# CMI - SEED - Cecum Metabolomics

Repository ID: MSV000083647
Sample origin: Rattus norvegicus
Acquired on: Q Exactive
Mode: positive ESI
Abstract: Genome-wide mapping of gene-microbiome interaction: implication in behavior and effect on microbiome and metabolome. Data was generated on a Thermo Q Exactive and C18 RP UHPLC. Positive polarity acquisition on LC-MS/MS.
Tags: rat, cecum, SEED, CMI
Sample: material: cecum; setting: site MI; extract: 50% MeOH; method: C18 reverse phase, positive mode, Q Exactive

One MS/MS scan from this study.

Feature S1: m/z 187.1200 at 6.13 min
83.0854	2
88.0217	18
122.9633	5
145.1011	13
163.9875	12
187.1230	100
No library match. Formula: undetermined. Small ions: 83.0854 C6H11+.
